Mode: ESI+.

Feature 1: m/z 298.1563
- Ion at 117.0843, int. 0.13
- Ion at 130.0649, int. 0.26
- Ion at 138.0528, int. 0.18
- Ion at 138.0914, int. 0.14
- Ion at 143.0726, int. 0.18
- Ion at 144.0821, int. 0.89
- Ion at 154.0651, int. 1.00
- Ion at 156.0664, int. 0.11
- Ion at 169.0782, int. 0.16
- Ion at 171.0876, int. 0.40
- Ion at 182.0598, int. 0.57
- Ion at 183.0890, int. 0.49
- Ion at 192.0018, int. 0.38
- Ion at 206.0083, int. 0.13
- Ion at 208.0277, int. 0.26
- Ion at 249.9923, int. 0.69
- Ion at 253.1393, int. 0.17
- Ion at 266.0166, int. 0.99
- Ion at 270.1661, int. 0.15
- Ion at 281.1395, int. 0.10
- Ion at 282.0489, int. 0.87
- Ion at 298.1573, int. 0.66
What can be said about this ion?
Fragments with one fitting formula: 144.0821 C10H10N+, 130.0649 C9H8N+. Possible markers: 130.0649 (indole methylene). RT = 1075 s

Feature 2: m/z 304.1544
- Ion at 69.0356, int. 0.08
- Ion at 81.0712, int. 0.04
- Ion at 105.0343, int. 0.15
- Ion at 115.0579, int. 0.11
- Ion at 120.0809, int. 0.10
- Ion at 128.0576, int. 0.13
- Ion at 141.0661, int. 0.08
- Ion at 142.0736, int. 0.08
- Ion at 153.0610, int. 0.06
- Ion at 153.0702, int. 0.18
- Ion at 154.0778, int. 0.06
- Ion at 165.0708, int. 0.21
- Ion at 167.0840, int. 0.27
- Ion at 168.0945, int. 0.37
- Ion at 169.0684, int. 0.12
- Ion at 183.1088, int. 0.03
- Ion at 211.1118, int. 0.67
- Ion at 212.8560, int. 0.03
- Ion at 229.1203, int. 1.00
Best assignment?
Tentative composition C17H22NO4+. RT = 1076 s.
Annotated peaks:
- 105.0343 C7H5O+
- 120.0809 C8H10N+
- 153.0702 C12H9+
- 165.0708 C13H9+
- 168.0945 C13H12+•
- 211.1118 C15H15O+ (C2H7NO3 lost)

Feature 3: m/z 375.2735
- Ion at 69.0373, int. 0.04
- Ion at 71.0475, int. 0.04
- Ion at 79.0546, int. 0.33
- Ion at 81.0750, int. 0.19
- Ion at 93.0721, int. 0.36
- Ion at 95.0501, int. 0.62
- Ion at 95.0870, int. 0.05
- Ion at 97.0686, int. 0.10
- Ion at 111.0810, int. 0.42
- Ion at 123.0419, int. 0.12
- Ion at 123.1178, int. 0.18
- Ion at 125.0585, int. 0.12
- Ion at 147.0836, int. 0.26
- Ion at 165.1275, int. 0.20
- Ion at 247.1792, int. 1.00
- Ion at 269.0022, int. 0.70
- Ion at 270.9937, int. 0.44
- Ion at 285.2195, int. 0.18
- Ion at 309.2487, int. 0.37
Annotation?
Fragments with one fitting formula: 123.1178 C9H15+, 95.0501 C6H7O+, 79.0546 C6H7+. RT = 1078 s

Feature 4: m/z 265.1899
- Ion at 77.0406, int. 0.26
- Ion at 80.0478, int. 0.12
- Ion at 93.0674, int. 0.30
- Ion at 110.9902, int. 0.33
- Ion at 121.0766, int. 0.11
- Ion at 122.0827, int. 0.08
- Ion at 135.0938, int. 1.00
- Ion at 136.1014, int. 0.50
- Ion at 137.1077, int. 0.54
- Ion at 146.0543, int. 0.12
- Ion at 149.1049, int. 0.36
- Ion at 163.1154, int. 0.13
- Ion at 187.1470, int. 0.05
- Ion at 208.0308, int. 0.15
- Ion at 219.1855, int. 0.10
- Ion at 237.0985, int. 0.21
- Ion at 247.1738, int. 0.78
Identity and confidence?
Precursor loses CH2O2 to 219.1855. Fragments with one fitting formula: 137.1077 C8H13N2+. RT = 1079 s

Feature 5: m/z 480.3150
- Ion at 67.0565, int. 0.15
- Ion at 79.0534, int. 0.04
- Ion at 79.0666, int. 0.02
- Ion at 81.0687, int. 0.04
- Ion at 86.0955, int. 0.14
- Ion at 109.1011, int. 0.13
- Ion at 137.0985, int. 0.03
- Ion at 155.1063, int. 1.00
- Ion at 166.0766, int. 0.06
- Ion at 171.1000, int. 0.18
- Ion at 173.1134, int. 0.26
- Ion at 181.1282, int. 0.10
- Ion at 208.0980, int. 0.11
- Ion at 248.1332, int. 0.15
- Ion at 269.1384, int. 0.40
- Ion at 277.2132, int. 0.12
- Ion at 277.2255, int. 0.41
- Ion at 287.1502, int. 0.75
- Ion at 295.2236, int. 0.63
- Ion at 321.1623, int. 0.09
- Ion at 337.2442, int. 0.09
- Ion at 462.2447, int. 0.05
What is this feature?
Composition C23H46NO9+; not identified further. RT = 1080 s

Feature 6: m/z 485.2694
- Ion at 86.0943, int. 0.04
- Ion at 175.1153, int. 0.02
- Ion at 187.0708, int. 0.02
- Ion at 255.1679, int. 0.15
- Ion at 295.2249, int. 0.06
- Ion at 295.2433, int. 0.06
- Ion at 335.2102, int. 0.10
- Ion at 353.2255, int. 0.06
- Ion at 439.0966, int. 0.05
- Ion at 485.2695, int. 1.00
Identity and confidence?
Composition C23H42NaO9+; not identified further. Another ion of the same compound would help confirm this. RT = 1080 s

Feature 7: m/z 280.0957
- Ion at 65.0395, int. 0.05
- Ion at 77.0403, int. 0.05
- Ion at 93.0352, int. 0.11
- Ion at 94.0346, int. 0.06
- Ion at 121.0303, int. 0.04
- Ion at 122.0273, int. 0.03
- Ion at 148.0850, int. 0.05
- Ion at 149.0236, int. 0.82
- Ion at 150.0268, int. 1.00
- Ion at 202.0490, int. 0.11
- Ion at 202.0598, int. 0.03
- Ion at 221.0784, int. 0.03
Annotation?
Tentative composition C17H14NO3+. RT = 1080 s

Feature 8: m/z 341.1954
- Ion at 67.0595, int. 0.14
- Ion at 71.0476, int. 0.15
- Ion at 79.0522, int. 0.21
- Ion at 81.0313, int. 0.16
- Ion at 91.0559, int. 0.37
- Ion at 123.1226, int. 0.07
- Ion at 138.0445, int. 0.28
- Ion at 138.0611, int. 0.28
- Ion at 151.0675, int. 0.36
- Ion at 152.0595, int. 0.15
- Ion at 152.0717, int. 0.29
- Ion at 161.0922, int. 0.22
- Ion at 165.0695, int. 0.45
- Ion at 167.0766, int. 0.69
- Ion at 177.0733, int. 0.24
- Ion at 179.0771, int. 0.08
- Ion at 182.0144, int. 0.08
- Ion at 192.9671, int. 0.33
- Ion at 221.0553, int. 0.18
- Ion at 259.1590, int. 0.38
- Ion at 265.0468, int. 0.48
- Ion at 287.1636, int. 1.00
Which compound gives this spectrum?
Precursor loses 3 H2O to 287.1636. Fragments with one fitting formula: 161.0922 C6H13N2O3+, 152.0717 C8H10NO2+. RT = 1080 s

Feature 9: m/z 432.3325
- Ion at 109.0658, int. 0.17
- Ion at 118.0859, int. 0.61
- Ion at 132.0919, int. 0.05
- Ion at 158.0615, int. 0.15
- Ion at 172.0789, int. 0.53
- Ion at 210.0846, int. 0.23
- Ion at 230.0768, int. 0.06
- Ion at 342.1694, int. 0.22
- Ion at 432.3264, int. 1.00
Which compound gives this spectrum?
Fragments with one fitting formula: 118.0859 C5H12NO2+, 109.0658 C7H9O+. RT = 1081 s

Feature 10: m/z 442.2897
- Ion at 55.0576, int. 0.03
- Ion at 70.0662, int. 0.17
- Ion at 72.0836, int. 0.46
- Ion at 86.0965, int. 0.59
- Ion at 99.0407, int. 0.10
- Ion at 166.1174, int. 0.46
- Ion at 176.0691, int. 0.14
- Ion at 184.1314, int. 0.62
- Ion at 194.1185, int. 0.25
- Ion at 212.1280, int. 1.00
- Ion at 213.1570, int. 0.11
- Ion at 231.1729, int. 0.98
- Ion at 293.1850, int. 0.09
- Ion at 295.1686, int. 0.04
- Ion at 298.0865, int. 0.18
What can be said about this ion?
Tentative composition C22H40N3O6+. RT = 1082 s.
Annotated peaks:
- 70.0662 C4H8N+
- 86.0965 C5H12N+
- 194.1185 C11H16NO2+
- 212.1280 C11H18NO3+
- 231.1729 C14H21N3+•
- 293.1850 C16H25N2O3+
- 295.1686 C20H23O2+

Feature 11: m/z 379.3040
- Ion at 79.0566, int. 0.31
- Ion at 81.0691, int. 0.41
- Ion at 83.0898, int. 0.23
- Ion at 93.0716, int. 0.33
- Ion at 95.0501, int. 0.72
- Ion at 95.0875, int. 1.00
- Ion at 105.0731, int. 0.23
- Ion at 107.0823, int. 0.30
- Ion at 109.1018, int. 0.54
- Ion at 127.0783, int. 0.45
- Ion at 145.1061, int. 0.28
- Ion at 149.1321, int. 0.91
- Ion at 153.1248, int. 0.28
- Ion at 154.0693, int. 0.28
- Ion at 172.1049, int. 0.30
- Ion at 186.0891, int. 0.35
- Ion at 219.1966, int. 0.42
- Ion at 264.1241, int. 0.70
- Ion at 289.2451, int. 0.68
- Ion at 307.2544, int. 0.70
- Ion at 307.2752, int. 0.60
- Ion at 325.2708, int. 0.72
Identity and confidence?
Fragments with one fitting formula: 149.1321 C11H17+, 109.1018 C8H13+, 95.0501 C6H7O+. RT = 1084 s

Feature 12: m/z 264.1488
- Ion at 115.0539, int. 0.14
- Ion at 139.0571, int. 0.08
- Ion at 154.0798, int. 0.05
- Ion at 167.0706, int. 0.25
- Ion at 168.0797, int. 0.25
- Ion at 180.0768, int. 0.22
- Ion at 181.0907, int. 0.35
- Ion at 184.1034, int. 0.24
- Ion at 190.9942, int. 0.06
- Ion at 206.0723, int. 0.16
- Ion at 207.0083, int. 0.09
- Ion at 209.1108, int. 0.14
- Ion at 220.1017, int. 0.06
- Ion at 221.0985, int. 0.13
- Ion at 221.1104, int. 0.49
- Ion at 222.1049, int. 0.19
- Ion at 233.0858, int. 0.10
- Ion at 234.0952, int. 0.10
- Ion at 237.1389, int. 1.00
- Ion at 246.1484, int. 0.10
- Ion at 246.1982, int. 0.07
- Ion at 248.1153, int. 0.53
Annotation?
Precursor loses HCN to 237.1389. Fragments with one fitting formula: 115.0539 C9H7+. RT = 1085 s

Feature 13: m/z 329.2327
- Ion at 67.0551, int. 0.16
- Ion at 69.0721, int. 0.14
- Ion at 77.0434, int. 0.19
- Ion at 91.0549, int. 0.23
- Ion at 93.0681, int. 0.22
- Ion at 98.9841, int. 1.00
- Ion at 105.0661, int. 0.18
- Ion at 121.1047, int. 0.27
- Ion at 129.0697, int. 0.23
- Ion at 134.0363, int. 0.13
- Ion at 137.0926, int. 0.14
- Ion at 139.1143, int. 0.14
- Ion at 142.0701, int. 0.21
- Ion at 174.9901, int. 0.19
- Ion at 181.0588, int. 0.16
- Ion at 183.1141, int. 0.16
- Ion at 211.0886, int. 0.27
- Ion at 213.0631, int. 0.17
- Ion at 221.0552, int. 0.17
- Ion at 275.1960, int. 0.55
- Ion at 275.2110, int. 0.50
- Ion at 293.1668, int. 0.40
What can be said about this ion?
Fragments with one fitting formula: 129.0697 C10H9+, 91.0549 C7H7+, 67.0551 C5H7+. Possible markers: 91.0549 (benzyl or tropylium). RT = 1086 s

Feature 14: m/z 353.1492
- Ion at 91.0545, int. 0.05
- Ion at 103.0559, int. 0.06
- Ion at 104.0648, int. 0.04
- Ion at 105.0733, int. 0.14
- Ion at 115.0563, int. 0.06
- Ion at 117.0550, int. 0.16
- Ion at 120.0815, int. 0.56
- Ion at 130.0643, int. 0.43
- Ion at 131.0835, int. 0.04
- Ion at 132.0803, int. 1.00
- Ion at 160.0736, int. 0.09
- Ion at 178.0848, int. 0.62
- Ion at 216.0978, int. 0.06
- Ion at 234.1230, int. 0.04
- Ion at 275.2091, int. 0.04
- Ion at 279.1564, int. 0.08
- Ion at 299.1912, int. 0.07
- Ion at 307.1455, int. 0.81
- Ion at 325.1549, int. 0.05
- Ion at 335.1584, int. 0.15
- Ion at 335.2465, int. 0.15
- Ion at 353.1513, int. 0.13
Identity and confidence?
Ion C20H21N2O4+, likely [M+H]+ of C20H20N2O4; structure open. Class: Carboxylic acids and derivatives. RT = 1087 s.
Annotated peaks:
- 91.0545 C7H7+
- 117.0550 C5H9O3+
- 120.0815 C8H10N+
- 130.0643 C9H8N+
- 132.0803 C9H10N+
- 307.1455 C19H19N2O2+ (CH2O2 lost)
- 325.1549 C19H21N2O3+ (CO lost)
- 353.1513 C20H21N2O4+ precursor

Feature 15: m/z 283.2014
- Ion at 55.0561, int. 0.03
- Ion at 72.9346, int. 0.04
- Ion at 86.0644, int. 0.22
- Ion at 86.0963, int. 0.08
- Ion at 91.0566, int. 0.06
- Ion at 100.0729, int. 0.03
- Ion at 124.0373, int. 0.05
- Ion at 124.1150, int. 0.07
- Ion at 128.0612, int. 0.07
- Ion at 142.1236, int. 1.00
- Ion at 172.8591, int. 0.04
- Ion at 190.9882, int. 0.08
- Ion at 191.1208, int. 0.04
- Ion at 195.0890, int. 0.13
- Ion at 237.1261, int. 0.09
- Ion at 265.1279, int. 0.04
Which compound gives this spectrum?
Tentative composition C15H27N2O3+. RT = 1089 s.
Annotated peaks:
- 86.0963 C5H12N+
- 142.1236 C8H16NO+
- 195.0890 C10H13NO3+•

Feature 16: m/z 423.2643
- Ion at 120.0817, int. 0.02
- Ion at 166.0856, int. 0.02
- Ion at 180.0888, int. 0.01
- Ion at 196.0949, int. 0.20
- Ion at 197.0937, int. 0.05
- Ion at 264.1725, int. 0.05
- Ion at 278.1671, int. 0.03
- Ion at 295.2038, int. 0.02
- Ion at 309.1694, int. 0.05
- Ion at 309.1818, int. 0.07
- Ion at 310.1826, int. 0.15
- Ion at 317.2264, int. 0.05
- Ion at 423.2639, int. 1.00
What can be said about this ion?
Ion C20H37N3NaO5+, likely [M+Na]+ of C20H37N3O5; structure open. What was isolated is the M+1 isotope of that ion. RT = 1089 s

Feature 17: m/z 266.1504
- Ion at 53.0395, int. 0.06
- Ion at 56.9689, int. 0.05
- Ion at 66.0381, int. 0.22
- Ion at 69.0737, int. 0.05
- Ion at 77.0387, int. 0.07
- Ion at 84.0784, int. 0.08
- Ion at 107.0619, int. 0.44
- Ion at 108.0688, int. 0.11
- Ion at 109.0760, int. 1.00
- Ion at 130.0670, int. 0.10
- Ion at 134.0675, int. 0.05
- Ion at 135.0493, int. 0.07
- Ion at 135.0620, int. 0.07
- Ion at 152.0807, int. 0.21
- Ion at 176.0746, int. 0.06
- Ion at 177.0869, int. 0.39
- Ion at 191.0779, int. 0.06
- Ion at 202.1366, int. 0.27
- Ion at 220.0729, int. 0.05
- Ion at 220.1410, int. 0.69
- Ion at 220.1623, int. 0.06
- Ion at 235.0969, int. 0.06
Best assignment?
Composition C13H20N3O3+; not identified further. This scan alone may not settle the call. RT = 1090 s

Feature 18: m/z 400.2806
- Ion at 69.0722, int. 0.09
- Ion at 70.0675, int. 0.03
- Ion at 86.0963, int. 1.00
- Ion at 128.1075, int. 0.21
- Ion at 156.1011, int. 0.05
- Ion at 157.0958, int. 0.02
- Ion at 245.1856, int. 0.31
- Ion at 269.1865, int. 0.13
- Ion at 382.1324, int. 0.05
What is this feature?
[M+H]+ of C20H37N3O5; a weak lead is CCCCC(NC(=O)C(CC(C)C)NC(=O)C(CC(C)C)NC(C)=O)C(=O)O or something close to it. RT = 1091 s.
Structure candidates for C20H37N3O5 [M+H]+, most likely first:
- CCCCC(NC(=O)C(CC(C)C)NC(=O)C(CC(C)C)NC(C)=O)C(=O)O, p=0.15
- other, p=0.85
Annotated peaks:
- 86.0963 C5H12N+
- 128.1075 C7H14NO+
- 156.1011 C8H14NO2+
- 245.1856 C12H25N2O3+
- 269.1865 C14H25N2O3+

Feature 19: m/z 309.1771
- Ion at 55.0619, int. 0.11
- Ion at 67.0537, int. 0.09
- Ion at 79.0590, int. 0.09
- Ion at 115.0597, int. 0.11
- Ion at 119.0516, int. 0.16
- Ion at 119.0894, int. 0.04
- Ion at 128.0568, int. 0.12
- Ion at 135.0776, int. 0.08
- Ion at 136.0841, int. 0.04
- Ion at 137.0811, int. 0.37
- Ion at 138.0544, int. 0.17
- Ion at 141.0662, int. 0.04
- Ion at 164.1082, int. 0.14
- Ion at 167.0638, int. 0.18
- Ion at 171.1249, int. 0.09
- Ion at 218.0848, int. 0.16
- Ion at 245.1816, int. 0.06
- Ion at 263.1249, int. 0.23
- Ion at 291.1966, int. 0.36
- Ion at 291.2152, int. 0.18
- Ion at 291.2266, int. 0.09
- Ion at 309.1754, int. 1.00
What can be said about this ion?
Fragments with one fitting formula: 164.1082 C10H14NO+, 67.0537 C5H7+. RT = 1091 s

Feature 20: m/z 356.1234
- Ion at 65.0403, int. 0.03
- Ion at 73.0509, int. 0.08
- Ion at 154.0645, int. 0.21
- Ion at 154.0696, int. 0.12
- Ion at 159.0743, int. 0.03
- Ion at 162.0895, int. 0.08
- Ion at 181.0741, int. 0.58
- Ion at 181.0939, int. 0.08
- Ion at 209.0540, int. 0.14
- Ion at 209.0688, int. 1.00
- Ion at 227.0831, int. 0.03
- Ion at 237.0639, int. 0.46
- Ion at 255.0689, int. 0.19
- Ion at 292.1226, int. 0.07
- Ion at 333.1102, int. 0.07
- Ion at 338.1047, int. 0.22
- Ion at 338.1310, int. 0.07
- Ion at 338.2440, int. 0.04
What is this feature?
Tentative composition C18H18N3O5+. RT = 1092 s.
Structure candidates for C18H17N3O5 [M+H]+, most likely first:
- COC(=O)C1(C#N)C(c2ccoc2)C(C(N)=O)N2C=C(C(C)=O)C=CC21, p=0.07
- CC(NC(=O)COC(=O)c1cccc2c1Nc1ccccc1N2)C(=O)O (in silico), p=0.03
- other, p=0.90
Annotated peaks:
- 154.0645 C11H8N+
- 181.0741 C9H11NO3+•
- 209.0688 C10H11NO4+•
- 237.0639 C11H11NO5+•

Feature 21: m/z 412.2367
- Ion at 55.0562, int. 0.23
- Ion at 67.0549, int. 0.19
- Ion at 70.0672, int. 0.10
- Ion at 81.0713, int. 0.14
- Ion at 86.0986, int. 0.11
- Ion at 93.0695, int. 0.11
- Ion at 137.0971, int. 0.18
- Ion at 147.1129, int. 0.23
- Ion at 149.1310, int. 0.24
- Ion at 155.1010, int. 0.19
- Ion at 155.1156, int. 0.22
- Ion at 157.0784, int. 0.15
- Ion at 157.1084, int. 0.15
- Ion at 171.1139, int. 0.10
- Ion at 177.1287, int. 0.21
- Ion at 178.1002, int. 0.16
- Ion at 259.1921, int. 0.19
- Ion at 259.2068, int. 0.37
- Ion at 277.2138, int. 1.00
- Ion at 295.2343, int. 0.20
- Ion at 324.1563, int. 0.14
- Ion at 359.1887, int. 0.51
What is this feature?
Fragments with one fitting formula: 147.1129 C6H15N2O2+, 137.0971 C9H13O+, 93.0695 C7H9+, 67.0549 C5H7+. RT = 1096 s

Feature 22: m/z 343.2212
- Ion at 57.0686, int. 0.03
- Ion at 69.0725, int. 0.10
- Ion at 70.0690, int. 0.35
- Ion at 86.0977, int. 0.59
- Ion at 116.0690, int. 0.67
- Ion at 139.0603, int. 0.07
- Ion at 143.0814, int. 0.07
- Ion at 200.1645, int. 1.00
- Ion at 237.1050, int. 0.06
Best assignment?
Fragments with one fitting formula: 143.0814 C6H11N2O2+, 86.0977 C5H12N+. Possible markers: 86.0977 (leucine or isoleucine immonium). RT = 1097 s

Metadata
Source given for the study: vinegar
Mass spectrometer: Agilent 5977B,  TripleTOF5600
Material: commercial vinegar
Project: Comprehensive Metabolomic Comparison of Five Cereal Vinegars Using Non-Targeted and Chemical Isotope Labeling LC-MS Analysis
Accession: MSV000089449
